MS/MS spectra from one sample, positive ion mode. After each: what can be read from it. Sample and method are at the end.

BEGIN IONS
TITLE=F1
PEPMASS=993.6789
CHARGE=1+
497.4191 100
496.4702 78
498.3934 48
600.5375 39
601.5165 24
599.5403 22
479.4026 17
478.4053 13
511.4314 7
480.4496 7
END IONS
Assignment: Tentative composition C48H101N2O14P2+. The selected precursor is its M+2 isotope peak. RT = 454 s

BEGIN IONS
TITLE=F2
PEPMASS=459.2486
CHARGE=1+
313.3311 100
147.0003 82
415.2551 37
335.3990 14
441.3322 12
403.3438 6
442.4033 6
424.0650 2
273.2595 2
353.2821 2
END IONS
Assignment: Tentative composition C21H41NaO7P+. This scan alone may not settle the call. RT = 454 s

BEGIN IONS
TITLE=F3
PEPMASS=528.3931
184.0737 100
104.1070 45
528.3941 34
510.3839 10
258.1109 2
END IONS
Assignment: By mass alone: 104.1070 C5H14NO+. Often a marker: 104.1070 (choline); isomers are possible. Formula candidates: C28H55N3O4P+ (score 0.13, explains 89%). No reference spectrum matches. RT = 463 s

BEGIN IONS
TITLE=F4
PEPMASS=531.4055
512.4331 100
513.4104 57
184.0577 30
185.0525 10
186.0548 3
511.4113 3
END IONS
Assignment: Tentative composition C33H55O5+. This scan alone may not settle the call. Some main peaks are unassigned, so the spectrum may be mixed. RT = 464 s

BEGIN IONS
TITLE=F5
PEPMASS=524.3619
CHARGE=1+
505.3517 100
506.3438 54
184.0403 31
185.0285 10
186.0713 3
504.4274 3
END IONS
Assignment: Ion formula C26H53NO7P+; adduct and structure open. Likely class: Glycerophospholipids. The selected precursor is its M+2 isotope peak. RT = 466 s

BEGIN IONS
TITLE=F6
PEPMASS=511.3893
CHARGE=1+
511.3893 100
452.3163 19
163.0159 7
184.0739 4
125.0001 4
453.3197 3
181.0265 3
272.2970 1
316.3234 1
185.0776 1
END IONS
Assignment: Tentative composition C32H51N2O3+. Another ion of the same compound would help confirm this. RT = 466 s

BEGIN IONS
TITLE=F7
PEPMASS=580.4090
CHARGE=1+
184.0735 100 C5H15NO4P+
355.2164 31
104.1070 28 C5H14NO+
522.3541 10 C26H53NO7P+ (loss of C2H6N2)
393.0846 10
356.2203 9
99.0440 8 C5H7O2+
101.0597 6 C5H9O2+
147.1180 6
123.0810 6 C8H11O+
END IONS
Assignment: Tentative composition C28H59N3O7P+. This scan alone may not settle the call. RT = 469 s

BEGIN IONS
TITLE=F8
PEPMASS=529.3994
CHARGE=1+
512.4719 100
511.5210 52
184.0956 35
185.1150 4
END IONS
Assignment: Tentative composition C32H53N2O4+. This scan alone may not settle the call. Some main peaks are unassigned, so the spectrum may be mixed. RT = 471 s

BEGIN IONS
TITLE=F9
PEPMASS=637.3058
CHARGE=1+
581.2437 100 C29H43O8P2+ (loss of C4H8)
525.1814 38 C25H35O8P2+
393.0871 16 C15H23O8P2+
637.3070 13 C33H51O8P2+ precursor
337.0243 7 C11H15O8P2+
469.1190 4 C21H27O8P2+
END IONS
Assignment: Tentative composition C33H51O8P2+. Another ion of the same compound would help confirm this. RT = 473 s

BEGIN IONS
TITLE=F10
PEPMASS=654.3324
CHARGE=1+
581.2438 100 C29H43O8P2+ (loss of C4H11N)
637.3070 40 C33H51O8P2+ (loss of NH3)
184.0735 27 C5H15NO4P+
525.1817 25 C25H35O8P2+
598.2704 23 C29H46NO8P2+ (loss of C4H8)
369.1828 19 C19H30O5P+
654.3326 17 C33H54NO8P2+ precursor
393.0879 9 C15H23O8P2+
542.2075 7 C25H38NO8P2+
313.1204 4 C15H22O5P+
END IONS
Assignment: Tentative composition C33H54NO8P2+. RT = 474 s

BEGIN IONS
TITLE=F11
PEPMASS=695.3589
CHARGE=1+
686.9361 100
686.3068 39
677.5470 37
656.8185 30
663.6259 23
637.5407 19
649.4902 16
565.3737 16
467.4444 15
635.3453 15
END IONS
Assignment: Tentative composition C35H57N2O8P2+. Another ion of the same compound would help confirm this. Some main peaks are unassigned, so the spectrum may be mixed. RT = 476 s

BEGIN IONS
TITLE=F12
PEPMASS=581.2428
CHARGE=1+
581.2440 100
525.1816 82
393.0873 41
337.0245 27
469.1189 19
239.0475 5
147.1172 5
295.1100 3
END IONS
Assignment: Losses from the precursor: C4H8 to 525.1816. By mass alone: 147.1172 C11H15+. Formula candidates: C29H43O8P2+ (score 0.21, explains 100%). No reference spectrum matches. RT = 477 s

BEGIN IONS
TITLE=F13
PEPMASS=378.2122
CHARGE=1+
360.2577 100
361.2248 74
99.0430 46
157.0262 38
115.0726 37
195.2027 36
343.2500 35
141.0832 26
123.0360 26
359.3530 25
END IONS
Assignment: Tentative composition C17H32NO8+. The call may need more than this one scan. Some main peaks are unassigned, so the spectrum may be mixed. RT = 484 s

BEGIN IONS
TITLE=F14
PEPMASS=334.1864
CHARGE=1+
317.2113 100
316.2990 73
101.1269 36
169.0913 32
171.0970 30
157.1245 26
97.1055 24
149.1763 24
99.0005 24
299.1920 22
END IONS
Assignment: Tentative composition C15H28NO7+. This scan alone may not settle the call. Some main peaks are unassigned, so the spectrum may be mixed. RT = 489 s

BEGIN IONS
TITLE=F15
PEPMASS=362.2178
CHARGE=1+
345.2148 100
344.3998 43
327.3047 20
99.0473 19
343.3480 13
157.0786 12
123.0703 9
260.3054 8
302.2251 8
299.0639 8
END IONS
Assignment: Ion formula C17H32NO7+; adduct and structure open. This scan alone may not settle the call. RT = 490 s

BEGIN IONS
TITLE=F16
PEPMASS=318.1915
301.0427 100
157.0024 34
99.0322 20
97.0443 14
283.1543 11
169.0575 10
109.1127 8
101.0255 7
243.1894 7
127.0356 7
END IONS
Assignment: Ion formula C15H28NO6+; adduct and structure open. This scan alone may not settle the call. Some main peaks are unassigned, so the spectrum may be mixed. RT = 491 s

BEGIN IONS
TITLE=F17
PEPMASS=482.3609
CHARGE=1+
104.1071 100 C5H14NO+
482.3615 68 C24H53NO6P+ precursor
184.0739 24 C5H15NO4P+
125.0002 4 C2H6O4P+
END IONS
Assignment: Probably LPC O-16:0, C24H52NO6P, as [M+H]+. RT = 493 s

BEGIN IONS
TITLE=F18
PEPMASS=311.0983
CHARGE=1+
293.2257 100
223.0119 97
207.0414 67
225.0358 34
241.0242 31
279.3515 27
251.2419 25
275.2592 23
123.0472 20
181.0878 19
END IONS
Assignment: Reads as siloxane background ion. This scan alone may not settle the call. RT = 501 s

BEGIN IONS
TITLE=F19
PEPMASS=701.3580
401.2095 100 C20H34O6P+
245.0943 21 C11H18O4P+
241.0631 13 C11H14O4P+
701.3596 7 C35H59O10P2+ precursor
189.0315 5 C7H10O4P+
371.1991 4
301.1569 3
END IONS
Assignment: Tentative composition C35H59O10P2+. RT = 514 s

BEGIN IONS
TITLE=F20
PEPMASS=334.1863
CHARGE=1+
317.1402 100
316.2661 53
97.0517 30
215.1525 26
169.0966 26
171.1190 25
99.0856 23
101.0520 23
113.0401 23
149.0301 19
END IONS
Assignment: No confident formula. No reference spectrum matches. RT = 523 s

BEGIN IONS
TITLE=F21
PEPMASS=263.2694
132.1385 100 C7H18NO+
245.2268 13
104.9923 13
245.1541 7
109.1012 7 C8H13+
95.0853 5 C7H11+
123.1169 5 C9H15+
245.1175 4
121.1016 3
203.1069 3
END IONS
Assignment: Tentative composition C14H35N2O2+. RT = 523 s

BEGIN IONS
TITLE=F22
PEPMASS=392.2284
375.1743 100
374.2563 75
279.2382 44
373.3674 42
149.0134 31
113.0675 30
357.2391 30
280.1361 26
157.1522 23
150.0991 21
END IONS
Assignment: Tentative composition C18H34NO8+. This scan alone may not settle the call. Some main peaks are unassigned, so the spectrum may be mixed. RT = 524 s

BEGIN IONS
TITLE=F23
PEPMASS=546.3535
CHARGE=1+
146.9822 100 C2H5NaO4P+
487.2805 92 C23H45NaO7P+ (loss of C3H9N)
341.3059 68 C21H41O3+
546.3547 19 C26H54NNaO7P+ precursor
363.2880 3
END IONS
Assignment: Probably LPC 18:0, C26H54NO7P, as [M+Na]+. RT = 525 s

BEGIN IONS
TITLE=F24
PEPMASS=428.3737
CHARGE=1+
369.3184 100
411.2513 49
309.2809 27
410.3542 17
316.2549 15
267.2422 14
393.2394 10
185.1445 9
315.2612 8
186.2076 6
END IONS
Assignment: Tentative composition C25H50NO4+. Some main peaks are unassigned, so the spectrum may be mixed. RT = 529 s

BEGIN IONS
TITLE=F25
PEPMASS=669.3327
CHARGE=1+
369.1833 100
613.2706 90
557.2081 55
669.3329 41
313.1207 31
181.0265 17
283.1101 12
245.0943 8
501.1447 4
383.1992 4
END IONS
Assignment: Losses from the precursor: C4H8 to 613.2706. Formula candidates: C34H55O9P2+ (score 0.13, explains 100%). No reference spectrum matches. RT = 531 s

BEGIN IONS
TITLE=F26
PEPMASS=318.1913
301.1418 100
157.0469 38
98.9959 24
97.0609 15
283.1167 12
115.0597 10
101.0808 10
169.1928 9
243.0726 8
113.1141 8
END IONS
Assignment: Ion formula C15H28NO6+; adduct and structure open. This scan alone may not settle the call. Some main peaks are unassigned, so the spectrum may be mixed. RT = 532 s

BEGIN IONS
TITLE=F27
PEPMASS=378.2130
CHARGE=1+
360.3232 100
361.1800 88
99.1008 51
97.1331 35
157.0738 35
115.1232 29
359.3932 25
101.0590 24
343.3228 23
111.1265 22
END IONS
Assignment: By mass alone: 115.1232 C6H15N2+. No confident formula. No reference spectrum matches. RT = 544 s

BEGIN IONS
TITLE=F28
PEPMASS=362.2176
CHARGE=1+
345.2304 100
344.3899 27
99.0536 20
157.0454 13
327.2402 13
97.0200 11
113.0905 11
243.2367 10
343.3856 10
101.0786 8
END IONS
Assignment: Ion formula C17H32NO7+; adduct and structure open. This scan alone may not settle the call. Some main peaks are unassigned, so the spectrum may be mixed. RT = 545 s

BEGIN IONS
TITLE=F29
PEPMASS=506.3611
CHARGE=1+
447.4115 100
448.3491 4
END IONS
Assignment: Ion formula C26H53NO6P+; adduct and structure open. This scan alone may not settle the call. RT = 548 s

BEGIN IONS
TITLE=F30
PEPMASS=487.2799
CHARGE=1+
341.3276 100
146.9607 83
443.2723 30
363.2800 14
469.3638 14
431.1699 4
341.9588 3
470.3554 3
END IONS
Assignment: Tentative composition C23H45NaO7P+. This scan alone may not settle the call. RT = 549 s

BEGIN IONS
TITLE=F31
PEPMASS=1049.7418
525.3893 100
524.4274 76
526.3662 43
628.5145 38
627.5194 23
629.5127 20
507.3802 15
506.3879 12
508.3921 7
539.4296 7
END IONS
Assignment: Tentative composition C52H109N2O14P2+. The selected precursor is its M+2 isotope peak. RT = 551 s

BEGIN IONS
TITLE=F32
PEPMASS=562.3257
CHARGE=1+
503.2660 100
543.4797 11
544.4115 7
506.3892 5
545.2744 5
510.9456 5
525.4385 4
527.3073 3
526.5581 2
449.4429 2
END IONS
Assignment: Ion formula C26H54KNO7P+; adduct and structure open. This scan alone may not settle the call. Some main peaks are unassigned, so the spectrum may be mixed. RT = 553 s

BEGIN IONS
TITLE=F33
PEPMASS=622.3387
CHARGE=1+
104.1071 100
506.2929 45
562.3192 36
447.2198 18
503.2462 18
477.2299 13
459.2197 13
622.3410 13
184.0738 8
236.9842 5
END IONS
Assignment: Losses from the precursor: C2H4O2 to 562.3192. By mass alone: 104.1071 C5H14NO+. Often a marker: 104.1071 (choline); isomers are possible. No confident formula. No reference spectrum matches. RT = 553 s

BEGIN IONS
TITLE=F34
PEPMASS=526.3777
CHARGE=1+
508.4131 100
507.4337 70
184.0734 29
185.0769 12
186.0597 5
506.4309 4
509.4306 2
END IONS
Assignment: Tentative composition C26H55NO7P+. The selected precursor is its M+2 isotope peak. RT = 555 s

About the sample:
Instrument: LTQ Velos ETD
Method: LC-MS/MS lipidomics positive mode
Run type: pooled QC
Study: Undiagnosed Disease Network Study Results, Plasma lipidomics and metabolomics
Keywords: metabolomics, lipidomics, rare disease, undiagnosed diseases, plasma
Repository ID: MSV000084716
